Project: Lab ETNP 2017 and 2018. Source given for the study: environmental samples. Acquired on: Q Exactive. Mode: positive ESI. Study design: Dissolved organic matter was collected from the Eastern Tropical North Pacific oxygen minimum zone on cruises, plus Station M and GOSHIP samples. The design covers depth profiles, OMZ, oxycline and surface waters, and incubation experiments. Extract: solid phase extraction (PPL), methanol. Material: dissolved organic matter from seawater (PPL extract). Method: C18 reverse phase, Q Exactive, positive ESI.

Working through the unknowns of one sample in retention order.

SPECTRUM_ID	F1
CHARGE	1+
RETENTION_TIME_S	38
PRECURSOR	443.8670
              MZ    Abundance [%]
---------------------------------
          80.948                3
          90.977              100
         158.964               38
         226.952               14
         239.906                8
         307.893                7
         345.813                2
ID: Reads as inorganic or metal-containing ion.

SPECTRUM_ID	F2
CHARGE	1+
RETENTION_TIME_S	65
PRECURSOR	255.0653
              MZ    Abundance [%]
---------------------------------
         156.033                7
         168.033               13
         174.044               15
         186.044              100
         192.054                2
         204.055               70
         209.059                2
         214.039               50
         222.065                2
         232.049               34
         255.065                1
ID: Reads as metal adduct ion.

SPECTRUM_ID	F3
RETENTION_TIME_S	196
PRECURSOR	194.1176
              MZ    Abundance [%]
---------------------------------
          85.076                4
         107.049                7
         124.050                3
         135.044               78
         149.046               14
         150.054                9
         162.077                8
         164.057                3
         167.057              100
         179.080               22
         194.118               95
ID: Tentative composition C11H16NO2+.

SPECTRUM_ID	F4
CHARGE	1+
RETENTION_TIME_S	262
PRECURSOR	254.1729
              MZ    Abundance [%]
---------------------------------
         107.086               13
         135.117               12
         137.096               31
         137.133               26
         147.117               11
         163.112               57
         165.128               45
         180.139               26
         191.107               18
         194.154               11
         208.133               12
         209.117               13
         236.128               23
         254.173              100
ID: Formula: undetermined. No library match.

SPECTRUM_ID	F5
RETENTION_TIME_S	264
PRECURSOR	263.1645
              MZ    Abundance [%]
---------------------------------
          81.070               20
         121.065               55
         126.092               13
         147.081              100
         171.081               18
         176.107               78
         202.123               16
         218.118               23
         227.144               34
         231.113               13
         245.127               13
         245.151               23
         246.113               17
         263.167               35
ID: Mass differences fit 2 H2O to 227.144. Fragments with one fitting formula: 126.092 C7H12NO+, 121.065 C8H9O+, 81.070 C6H9+. Formula: undetermined. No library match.

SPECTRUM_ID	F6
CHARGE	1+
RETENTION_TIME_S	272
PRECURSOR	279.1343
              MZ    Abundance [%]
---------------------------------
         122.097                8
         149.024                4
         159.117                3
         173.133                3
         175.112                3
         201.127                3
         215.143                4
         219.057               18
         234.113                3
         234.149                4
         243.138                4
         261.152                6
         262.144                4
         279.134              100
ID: Mass differences fit CH3NO to 234.113. Fragments with one fitting formula: 173.133 C13H17+, 159.117 C12H15+, 122.097 C8H12N+. Formula: undetermined. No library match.

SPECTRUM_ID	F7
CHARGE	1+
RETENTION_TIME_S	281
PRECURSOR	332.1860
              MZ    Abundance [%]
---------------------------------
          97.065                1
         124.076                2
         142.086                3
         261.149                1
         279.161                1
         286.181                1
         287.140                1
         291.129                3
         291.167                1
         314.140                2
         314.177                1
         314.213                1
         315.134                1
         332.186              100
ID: Tentative composition C19H26NO4+. A better scan would help confirm this.

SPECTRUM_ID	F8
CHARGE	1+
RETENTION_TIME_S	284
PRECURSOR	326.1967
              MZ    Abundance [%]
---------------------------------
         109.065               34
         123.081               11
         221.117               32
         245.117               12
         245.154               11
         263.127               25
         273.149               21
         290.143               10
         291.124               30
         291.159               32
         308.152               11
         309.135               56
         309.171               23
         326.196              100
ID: Likely formula C17H24O5 ([M+NH4]+, ion C17H28NO5+).
Fragment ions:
m/z 326.196 precursor
m/z 309.171 C17H25O5+ loss of NH3
m/z 291.159 C17H23O4+ loss of H2O + NH3
m/z 273.149 C17H21O3+ loss of 2 H2O + NH3
m/z 263.127 C15H19O4+ loss of C2H9NO
m/z 245.154 C16H21O2+ loss of CH7NO3
m/z 245.117 C15H17O3+ loss of C2H11NO2
m/z 221.117 C13H17O3+ loss of C4H11NO2
m/z 123.081 C8H11O+
m/z 109.065 C7H9O+
